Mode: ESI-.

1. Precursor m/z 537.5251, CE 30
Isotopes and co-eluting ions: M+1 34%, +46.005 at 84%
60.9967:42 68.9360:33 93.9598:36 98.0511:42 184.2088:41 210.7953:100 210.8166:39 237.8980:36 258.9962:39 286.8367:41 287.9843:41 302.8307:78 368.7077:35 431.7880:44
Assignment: Likely inorganic or metal-containing ion. Confidence 0.65. Elutes at 1364 s.

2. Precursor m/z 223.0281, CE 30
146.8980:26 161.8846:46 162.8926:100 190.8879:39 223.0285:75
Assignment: Likely inorganic or metal-containing ion. Confidence 0.80. Elutes at 1365 s.

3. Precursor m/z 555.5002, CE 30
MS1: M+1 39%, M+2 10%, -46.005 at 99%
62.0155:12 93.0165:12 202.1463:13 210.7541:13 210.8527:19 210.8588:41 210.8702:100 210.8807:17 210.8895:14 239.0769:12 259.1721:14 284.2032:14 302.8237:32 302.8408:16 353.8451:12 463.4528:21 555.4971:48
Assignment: Likely inorganic or metal-containing ion. Confidence 0.65. Elutes at 1366 s.

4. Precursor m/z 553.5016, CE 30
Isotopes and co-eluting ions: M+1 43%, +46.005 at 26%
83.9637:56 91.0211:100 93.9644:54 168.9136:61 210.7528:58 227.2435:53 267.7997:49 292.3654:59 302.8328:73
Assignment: Likely inorganic or metal-containing ion. Confidence 0.65. Elutes at 1367 s.

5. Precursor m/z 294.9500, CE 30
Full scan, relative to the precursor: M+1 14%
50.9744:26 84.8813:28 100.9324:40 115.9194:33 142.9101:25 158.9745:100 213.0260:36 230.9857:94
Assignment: Likely inorganic or metal-containing ion. Confidence 0.80. Elutes at 1369 s.

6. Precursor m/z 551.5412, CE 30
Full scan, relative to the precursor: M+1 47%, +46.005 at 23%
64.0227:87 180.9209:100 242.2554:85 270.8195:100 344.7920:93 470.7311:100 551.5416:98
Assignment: Likely inorganic or metal-containing ion. Confidence 0.65. Elutes at 1369 s.

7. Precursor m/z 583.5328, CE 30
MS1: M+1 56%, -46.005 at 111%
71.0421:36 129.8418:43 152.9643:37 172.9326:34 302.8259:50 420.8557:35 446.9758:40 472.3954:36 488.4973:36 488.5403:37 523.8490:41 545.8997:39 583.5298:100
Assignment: Likely inorganic or metal-containing ion. Confidence 0.65. Elutes at 1370 s.

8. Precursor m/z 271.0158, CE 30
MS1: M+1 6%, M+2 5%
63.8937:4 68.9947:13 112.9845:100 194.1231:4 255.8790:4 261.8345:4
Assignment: Likely inorganic or metal-containing ion. Confidence 0.65. Elutes at 1377 s.

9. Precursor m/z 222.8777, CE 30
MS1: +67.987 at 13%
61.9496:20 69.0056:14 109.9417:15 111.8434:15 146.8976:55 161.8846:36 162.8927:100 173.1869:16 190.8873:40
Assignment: Likely inorganic or metal-containing ion. Confidence 0.80. Elutes at 1380 s.

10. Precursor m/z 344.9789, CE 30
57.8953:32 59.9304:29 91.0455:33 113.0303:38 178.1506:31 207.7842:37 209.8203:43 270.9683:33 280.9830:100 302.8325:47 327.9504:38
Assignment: Likely inorganic or metal-containing ion. Confidence 0.65. Elutes at 1381 s.

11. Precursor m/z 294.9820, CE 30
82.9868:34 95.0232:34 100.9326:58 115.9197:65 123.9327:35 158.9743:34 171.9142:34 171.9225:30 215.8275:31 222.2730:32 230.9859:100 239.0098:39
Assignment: Likely inorganic or metal-containing ion. Confidence 0.65. Elutes at 1393 s.

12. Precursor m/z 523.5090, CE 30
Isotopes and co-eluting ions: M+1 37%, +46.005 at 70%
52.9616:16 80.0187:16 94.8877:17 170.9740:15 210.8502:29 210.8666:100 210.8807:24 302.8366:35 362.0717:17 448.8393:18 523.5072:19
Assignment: Likely inorganic or metal-containing ion. Confidence 0.65. Elutes at 1394 s.

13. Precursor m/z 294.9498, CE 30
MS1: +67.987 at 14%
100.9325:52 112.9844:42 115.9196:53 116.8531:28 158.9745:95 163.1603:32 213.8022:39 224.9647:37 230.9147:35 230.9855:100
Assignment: Likely inorganic or metal-containing ion. Confidence 0.80. Elutes at 1400 s.

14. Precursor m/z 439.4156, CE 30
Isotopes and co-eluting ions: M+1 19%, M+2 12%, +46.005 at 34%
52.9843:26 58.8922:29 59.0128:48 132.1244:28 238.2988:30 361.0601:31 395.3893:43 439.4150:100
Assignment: Tentative composition C28H55O3-. Elutes at 1400 s.

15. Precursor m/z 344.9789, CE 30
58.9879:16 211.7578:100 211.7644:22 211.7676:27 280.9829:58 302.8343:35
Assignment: Likely inorganic or metal-containing ion. Confidence 0.65. Elutes at 1401 s.

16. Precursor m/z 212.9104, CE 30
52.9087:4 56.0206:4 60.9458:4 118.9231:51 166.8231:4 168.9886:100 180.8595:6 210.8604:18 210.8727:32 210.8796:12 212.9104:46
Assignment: Likely inorganic or metal-containing ion. Confidence 0.65. The spectrum may be mixed. Elutes at 1402 s.

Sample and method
Instrument: Thermo Q Exactive HF-X Orbitrap
Study design: Hep3B liver cells expressing wild type or I148M mutant PNPLA3 were grown with or without oleic acid to study effects on the cellular lipidome. The design crosses genotype with oleic acid supplementation, with three biological replicates and technical injections each.
Method: data-dependent MS2, negative mode
Run type: pooled QC
Run details: material: Hep3B Cells; chromatography: Reversed phase; Thermo Accucore C30 (150 x 2.1mm,2.6um)
Title: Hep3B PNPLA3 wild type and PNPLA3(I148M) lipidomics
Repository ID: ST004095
